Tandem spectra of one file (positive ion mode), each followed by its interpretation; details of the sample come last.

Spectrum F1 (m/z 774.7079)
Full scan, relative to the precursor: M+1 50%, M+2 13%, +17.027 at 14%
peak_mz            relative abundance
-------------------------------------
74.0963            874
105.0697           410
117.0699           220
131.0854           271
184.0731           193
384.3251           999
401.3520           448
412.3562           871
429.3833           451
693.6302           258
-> Low-mass fragments fit 131.0854 C10H11+, 117.0699 C9H9+, 105.0697 C8H9+, 74.0963 C4H12N+. No formula scored well. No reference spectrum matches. RT = 912 s

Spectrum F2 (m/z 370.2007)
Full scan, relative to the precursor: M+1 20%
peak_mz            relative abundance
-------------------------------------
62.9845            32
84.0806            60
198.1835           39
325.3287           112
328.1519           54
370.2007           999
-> Best ion formula, uncertain: C22H28NO4+. A better scan would help confirm this. RT = 912 s

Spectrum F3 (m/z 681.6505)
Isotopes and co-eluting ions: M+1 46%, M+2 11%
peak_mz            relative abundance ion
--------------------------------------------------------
100.1119           428                C6H14N+
117.1384           76                 C6H17N2+
364.3565           248                C24H46NO+
381.3833           999                C24H49N2O+
645.6281           486                C42H81N2O2+ loss of 2 H2O
-> Tentatively CCCCCCC(O)CCCCCCCCCCC(=O)NCCCCCCNC(=O)CCCCCCCCCCC(O)CCCCCC or a related isomer (C42H84N2O4, [M+H]+). Likely class: Fatty Acyls. Estimated probability 0.51. RT = 913 s.
Candidates for C42H84N2O4 [M+H]+, with the chance of each: 0.51 CCCCCCC(O)CCCCCCCCCCC(=O)NCCCCCCNC(=O)CCCCCCCCCCC(O)CCCCCC; 0.49 none of these

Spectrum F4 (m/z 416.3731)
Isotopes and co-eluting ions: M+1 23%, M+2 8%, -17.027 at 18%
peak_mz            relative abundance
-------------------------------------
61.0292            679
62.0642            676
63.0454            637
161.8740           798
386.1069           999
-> Best ion formula, uncertain: C24H50NO4+. Some main peaks are unassigned, so the spectrum may be mixed. RT = 913 s

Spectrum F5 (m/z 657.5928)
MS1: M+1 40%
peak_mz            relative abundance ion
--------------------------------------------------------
91.9979            46
105.0699           604                C8H9+
117.0698           143                C9H9+
122.0962           70                 C8H12N+
131.0856           98                 C10H11+
355.2995           83                 C25H39O+
358.3097           999                C24H40NO+
375.3359           200                C24H43N2O+
384.3252           611                C26H42NO+
401.3531           199                C26H45N2O+
-> Best ion formula, uncertain: C42H77N2O3+. Estimated probability 0.65. RT = 915 s

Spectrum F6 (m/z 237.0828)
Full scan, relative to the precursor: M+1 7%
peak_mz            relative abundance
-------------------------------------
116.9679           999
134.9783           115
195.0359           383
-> Likely calcium adduct ion: CaC8H21O3S+. Estimated probability 0.93. RT = 915 s

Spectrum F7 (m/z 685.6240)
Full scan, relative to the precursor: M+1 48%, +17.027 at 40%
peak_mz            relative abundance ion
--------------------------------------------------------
105.0698           519                C8H9+
117.0695           81                 C9H9+
122.0961           58                 C8H12N+
131.0851           126                C10H11+
355.2994           78                 C25H39O+
384.3258           510                C26H42NO+
386.3408           999                C26H44NO+
401.3521           164                C26H45N2O+
403.3676           159                C26H47N2O+
-> Best ion formula, uncertain: C44H81N2O3+. Estimated probability 0.67. RT = 916 s.
Candidates for C44H80N2O3 [M+H]+, with the chance of each: 0.15 CCCCCCCCCCCCCCCCCC(=O)NCc1cccc(CNC(=O)CCCCCCCCCCC(O)CCCCCC)c1; 0.04 CCCCCCCCCCCCCCCCCC(=O)NCc1ccc(CNC(=O)CCCCCCCCCCC(O)CCCCCC)cc1 (in silico); 0.81 none of these

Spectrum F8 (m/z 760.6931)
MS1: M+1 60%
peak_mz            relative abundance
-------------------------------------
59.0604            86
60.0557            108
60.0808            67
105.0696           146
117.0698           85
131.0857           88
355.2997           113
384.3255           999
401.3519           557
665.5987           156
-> Low-mass fragments fit 131.0857 C10H11+, 117.0698 C9H9+, 105.0696 C8H9+, 60.0808 C3H10N+, 59.0604 C2H7N2+. No formula scored well. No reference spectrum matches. RT = 916 s

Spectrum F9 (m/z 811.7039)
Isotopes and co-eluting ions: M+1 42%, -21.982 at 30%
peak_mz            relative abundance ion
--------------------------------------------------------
111.0915           999                C6H11N2+
184.0734           94                 C5H15NO4P+
635.2572           44
-> Tentatively the lipid SM 43:1;O2 (C48H97N2O6P, [M+H-H2O]+). Estimated probability 0.61. RT = 917 s

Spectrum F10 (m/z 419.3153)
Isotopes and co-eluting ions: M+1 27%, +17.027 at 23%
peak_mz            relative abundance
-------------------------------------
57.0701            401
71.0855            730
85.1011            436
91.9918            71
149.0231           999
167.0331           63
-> Formula candidates: C26H43O4+ 0.85. If right, neutral C26H42O4, [M+H]+. If C26H43O4+: main product ions: 167.0331 C8H7O4+, 149.0231 C8H5O3+, 85.1011 C6H13+, 71.0855 C5H11+, 57.0701 C4H9+. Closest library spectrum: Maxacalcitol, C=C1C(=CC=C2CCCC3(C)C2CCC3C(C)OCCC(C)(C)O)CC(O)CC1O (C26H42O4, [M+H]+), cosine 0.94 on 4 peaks; too weak to name it. RT = 917 s

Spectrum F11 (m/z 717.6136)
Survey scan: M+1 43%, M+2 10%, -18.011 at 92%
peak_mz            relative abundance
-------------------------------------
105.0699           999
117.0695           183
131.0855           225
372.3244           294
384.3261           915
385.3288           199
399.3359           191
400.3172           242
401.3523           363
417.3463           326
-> Low-mass fragments fit 131.0855 C10H11+, 117.0695 C9H9+, 105.0699 C8H9+. Formula candidates: C44H81N2O5+ 0.17. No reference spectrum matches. RT = 917 s

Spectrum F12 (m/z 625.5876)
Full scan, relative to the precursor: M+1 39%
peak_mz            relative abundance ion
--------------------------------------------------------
174.0220           103
307.3109           464                C20H39N2+
308.2941           999                C20H38NO+
325.3202           411                C20H41N2O+
589.5660           169                C38H73N2O2+ loss of 2 H2O
-> Tentatively CCCCCCC(O)CCCCCCCCCCC(=O)NCCNC(=O)CCCCCCCCCCC(O)CCCCCC or a related isomer (C38H76N2O4, [M+H]+). Likely class: Fatty Acyls. Estimated probability 0.55. RT = 918 s.
Candidates for C38H76N2O4 [M+H]+, with the chance of each: 0.55 CCCCCCC(O)CCCCCCCCCCC(=O)NCCNC(=O)CCCCCCCCCCC(O)CCCCCC; 0.45 none of these

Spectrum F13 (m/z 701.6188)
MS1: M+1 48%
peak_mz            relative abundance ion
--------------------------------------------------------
105.0698           225                C8H9+
117.0696           125                C9H9+
131.0853           168                C10H11+
145.1010           70                 C11H13+
355.2986           146                C25H39O+
367.2990           59                 C26H39O+
384.3254           999                C26H42NO+
401.3519           434                C26H45N2O+
665.5970           85                 C44H77N2O2+ loss of 2 H2O
-> Tentatively CCCCCCC(O)CCCCCCCCCCC(=O)NCc1cccc(CNC(=O)CCCCCCCCCCC(O)CCCCCC)c1 or a related isomer (C44H80N2O4, [M+H]+). Likely class: Fatty Acyls. Estimated probability 0.54. RT = 918 s.
Candidates for C44H80N2O4 [M+H]+, with the chance of each: 0.54 CCCCCCC(O)CCCCCCCCCCC(=O)NCc1cccc(CNC(=O)CCCCCCCCCCC(O)CCCCCC)c1; 0.46 none of these

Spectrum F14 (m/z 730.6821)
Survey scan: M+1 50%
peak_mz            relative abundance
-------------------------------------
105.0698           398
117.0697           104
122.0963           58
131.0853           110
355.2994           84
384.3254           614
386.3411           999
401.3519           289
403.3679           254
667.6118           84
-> Low-mass fragments fit 131.0853 C10H11+, 122.0963 C8H12N+, 117.0697 C9H9+, 105.0698 C8H9+. Formula candidates: C44H93NO4P+ 0.14; C46H88N3O3+ 0.10. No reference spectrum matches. RT = 918 s

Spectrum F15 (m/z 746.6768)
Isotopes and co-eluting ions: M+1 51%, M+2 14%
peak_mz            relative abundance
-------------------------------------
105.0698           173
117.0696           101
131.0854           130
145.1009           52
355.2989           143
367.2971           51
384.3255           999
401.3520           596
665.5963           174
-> Low-mass fragments fit 145.1009 C11H13+, 131.0854 C10H11+, 117.0696 C9H9+, 105.0698 C8H9+. Formula candidates: C44H93NO5P+ 0.14. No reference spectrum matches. RT = 919 s

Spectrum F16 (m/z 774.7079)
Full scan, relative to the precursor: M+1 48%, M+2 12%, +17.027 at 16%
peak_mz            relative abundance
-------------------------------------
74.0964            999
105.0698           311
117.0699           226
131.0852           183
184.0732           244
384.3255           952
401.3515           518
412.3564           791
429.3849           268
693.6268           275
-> Low-mass fragments fit 131.0852 C10H11+, 117.0699 C9H9+, 105.0698 C8H9+, 74.0964 C4H12N+. No formula scored well. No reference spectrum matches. RT = 919 s

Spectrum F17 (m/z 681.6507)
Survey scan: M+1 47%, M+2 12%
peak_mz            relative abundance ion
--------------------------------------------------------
100.1119           414                C6H14N+
117.1384           83                 C6H17N2+
364.3565           231                C24H46NO+
381.3831           999                C24H49N2O+
645.6284           503                C42H81N2O2+ loss of 2 H2O
-> Tentatively CCCCCCC(O)CCCCCCCCCCC(=O)NCCCCCCNC(=O)CCCCCCCCCCC(O)CCCCCC or a related isomer (C42H84N2O4, [M+H]+). Likely class: Fatty Acyls. Estimated probability 0.51. RT = 920 s.
Candidates for C42H84N2O4 [M+H]+, with the chance of each: 0.51 CCCCCCC(O)CCCCCCCCCCC(=O)NCCCCCCNC(=O)CCCCCCCCCCC(O)CCCCCC; 0.49 none of these

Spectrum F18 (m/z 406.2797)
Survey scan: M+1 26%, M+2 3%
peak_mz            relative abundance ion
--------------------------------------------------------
99.9015            111
117.9885           110
129.0183           828                C5H5O4+
143.8570           113
144.9508           114
185.0811           999                C9H13O4+
317.0002           143
-> C20H40NO7+; most likely C20H36O7 as [M+NH4]+. No structure assigned. Likely class: Carboxylic acids and derivatives. A better scan would help confirm this. Estimated probability 0.93. RT = 920 s.
Candidates for C20H36O7 [M+NH4]+, with the chance of each: 0.25 CCCCCCOC(=O)C(O)(CC(=O)OCCCC)CC(=O)OCCCC; 0.13 CCCCCCOC(=O)CC(O)(CC(=O)OCCCC)C(=O)OCCCC (in silico); 0.03 tributyl 2-ethoxypropane-1,2,3-tricarboxylate, CCCCOC(=O)CC(CC(=O)OCCCC)(OCC)C(=O)OCCCC; 0.59 none of these

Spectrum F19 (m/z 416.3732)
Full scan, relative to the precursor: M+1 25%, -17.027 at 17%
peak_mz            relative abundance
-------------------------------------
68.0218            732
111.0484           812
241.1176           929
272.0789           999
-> Best ion formula, uncertain: C24H50NO4+. Some main peaks are unassigned, so the spectrum may be mixed. RT = 920 s

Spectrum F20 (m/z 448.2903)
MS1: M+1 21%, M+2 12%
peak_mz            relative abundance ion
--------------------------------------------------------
129.0179           874                C5H5O4+
157.0125           684                C6H5O5+
185.0806           999                C9H13O4+
259.1554           305                C13H23O5+
411.6651           267
-> Best ion formula, uncertain: C22H42NO8+. Estimated probability 0.50. RT = 921 s

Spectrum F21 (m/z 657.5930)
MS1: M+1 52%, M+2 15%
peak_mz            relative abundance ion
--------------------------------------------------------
105.0698           556                C8H9+
117.0698           99                 C9H9+
122.0963           60                 C8H12N+
131.0853           101                C10H11+
355.2993           57                 C25H39O+
358.2644           52
358.3093           999                C24H40NO+
375.3363           175                C24H43N2O+
384.3246           477                C26H42NO+
401.3526           173                C26H45N2O+
-> Best ion formula, uncertain: C42H77N2O3+. Estimated probability 0.65. RT = 922 s

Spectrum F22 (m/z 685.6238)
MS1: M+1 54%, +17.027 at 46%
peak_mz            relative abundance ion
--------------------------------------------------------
105.0698           517                C8H9+
117.0695           100                C9H9+
122.0964           65                 C8H12N+
131.0855           99                 C10H11+
145.1011           44                 C11H13+
355.2971           81
384.3256           534                C26H42NO+
386.3411           999                C26H44NO+
401.3523           170                C26H45N2O+
403.3676           141                C26H47N2O+
-> Best ion formula, uncertain: C44H81N2O3+. Estimated probability 0.67. RT = 923 s.
Candidates for C44H80N2O3 [M+H]+, with the chance of each: 0.15 CCCCCCCCCCCCCCCCCC(=O)NCc1cccc(CNC(=O)CCCCCCCCCCC(O)CCCCCC)c1; 0.04 CCCCCCCCCCCCCCCCCC(=O)NCc1ccc(CNC(=O)CCCCCCCCCCC(O)CCCCCC)cc1 (in silico); 0.81 none of these

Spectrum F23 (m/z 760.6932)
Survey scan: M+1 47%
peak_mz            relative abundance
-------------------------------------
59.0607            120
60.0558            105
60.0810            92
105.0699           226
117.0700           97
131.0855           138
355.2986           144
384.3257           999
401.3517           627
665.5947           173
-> Low-mass fragments fit 131.0855 C10H11+, 117.0700 C9H9+, 105.0699 C8H9+, 60.0810 C3H10N+, 59.0607 C2H7N2+. No formula scored well. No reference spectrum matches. RT = 923 s

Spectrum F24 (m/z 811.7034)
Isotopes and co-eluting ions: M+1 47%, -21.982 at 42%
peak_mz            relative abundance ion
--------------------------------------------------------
111.0916           999                C6H11N2+
184.0732           44                 C5H15NO4P+
496.5050           45                 C32H66NO2+
629.6918           41                 C45H89+
-> Tentatively the lipid SM 43:1;O2 (C48H97N2O6P, [M+H-H2O]+). Estimated probability 0.55. RT = 924 s

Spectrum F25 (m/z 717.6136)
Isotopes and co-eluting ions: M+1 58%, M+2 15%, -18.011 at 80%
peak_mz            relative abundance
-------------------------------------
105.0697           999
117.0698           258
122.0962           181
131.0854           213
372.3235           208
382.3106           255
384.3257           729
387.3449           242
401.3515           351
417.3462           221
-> Low-mass fragments fit 131.0854 C10H11+, 122.0962 C8H12N+, 117.0698 C9H9+, 105.0697 C8H9+. Formula candidates: C44H81N2O5+ 0.15. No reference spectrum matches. RT = 924 s

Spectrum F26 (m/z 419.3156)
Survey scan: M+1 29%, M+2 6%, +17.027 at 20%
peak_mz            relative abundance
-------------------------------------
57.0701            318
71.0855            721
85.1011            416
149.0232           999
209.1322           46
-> Formula candidates: C26H43O4+ 0.83. If C26H43O4+: peaks explained: 209.1322 C16H17+, 149.0232 C8H5O3+, 85.1011 C6H13+, 71.0855 C5H11+, 57.0701 C4H9+. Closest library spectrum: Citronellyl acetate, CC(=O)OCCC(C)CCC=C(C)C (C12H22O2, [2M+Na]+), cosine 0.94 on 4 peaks; too weak to name it. RT = 924 s

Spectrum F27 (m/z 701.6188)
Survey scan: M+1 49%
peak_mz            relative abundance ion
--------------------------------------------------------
105.0698           209                C8H9+
117.0698           136                C9H9+
131.0853           178                C10H11+
145.1012           70                 C11H13+
355.2992           152                C25H39O+
367.2998           54                 C26H39O+
384.3257           999                C26H42NO+
401.3520           464                C26H45N2O+
665.5983           79                 C44H77N2O2+ loss of 2 H2O
-> Tentatively CCCCCCC(O)CCCCCCCCCCC(=O)NCc1cccc(CNC(=O)CCCCCCCCCCC(O)CCCCCC)c1 or a related isomer (C44H80N2O4, [M+H]+). Likely class: Fatty Acyls. Estimated probability 0.54. RT = 925 s.
Candidates for C44H80N2O4 [M+H]+, with the chance of each: 0.54 CCCCCCC(O)CCCCCCCCCCC(=O)NCc1cccc(CNC(=O)CCCCCCCCCCC(O)CCCCCC)c1; 0.46 none of these

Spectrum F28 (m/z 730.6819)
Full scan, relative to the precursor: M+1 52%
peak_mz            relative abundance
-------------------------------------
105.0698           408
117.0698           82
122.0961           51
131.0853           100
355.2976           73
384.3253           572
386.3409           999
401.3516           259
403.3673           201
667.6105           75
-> Low-mass fragments fit 131.0853 C10H11+, 122.0961 C8H12N+, 117.0698 C9H9+, 105.0698 C8H9+. Formula candidates: C44H93NO4P+ 0.19. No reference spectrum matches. RT = 925 s

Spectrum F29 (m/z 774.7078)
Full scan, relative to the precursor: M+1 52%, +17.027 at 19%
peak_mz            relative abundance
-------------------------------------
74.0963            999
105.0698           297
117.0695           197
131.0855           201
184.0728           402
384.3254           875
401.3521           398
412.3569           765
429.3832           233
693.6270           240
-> Low-mass fragments fit 131.0855 C10H11+, 117.0695 C9H9+, 105.0698 C8H9+, 74.0963 C4H12N+. No formula scored well. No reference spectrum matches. RT = 926 s

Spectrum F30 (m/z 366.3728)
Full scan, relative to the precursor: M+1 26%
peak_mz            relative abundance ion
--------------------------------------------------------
102.0911           52                 C5H12NO+
284.2624           60
284.2942           999                C18H38NO+ loss of C6H10
366.3724           842                C24H48NO+ precursor
-> C24H48NO+; most likely C24H47NO as [M+H]+. No structure assigned. Estimated probability 0.80. RT = 926 s.
Candidates for C24H47NO [M+H]+, with the chance of each: 0.46 N-cyclohexyloctadecanamide, CCCCCCCCCCCCCCCCCC(=O)NC1CCCCC1; 0.54 none of these

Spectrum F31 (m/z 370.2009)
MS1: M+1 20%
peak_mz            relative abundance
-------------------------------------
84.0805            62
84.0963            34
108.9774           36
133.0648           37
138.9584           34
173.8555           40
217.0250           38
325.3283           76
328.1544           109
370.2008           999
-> The ion is C22H28NO4+. A better scan would help confirm this. RT = 926 s

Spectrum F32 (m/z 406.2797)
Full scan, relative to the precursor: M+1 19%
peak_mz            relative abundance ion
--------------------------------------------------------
80.0151            75
129.0181           999                C5H5O4+
164.0957           86
185.0811           760                C9H13O4+
260.7187           103
-> C20H40NO7+; most likely C20H36O7 as [M+NH4]+. No structure assigned. Likely class: Carboxylic acids and derivatives. A better scan would help confirm this. Estimated probability 0.93. RT = 927 s.
Candidates for C20H36O7 [M+NH4]+, with the chance of each: 0.25 CCCCCCOC(=O)C(O)(CC(=O)OCCCC)CC(=O)OCCCC; 0.13 CCCCCCOC(=O)CC(O)(CC(=O)OCCCC)C(=O)OCCCC (in silico); 0.03 tributyl 2-ethoxypropane-1,2,3-tricarboxylate, CCCCOC(=O)CC(CC(=O)OCCCC)(OCC)C(=O)OCCCC; 0.59 none of these

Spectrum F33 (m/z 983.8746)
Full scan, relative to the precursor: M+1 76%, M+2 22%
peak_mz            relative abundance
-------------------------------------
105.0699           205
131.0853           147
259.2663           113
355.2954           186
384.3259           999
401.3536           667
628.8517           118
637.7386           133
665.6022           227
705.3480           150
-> Low-mass fragments fit 131.0853 C10H11+, 105.0699 C8H9+. No formula scored well. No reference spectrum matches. RT = 927 s

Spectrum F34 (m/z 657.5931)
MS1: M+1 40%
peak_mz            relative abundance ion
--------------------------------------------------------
105.0697           576                C8H9+
117.0699           66                 C9H9+
122.0962           103                C8H12N+
131.0857           107                C10H11+
159.1173           41                 C12H15+
355.2984           54                 C25H39O+
358.3099           999                C24H40NO+
375.3367           163                C24H43N2O+
384.3252           514                C26H42NO+
401.3499           164                C26H45N2O+
-> Best ion formula, uncertain: C42H77N2O3+. Estimated probability 0.65. RT = 928 s

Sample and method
Organism or sample type: Homo sapiens
Instrument: Thermo Q Exactive Orbitrap
Treatment: 13C3 serine tracer
Method: reversed phase C30, positive mode
Strain: A549
Material: lung cancer cells
Time: 24 hours
Genotype: wild type
Title: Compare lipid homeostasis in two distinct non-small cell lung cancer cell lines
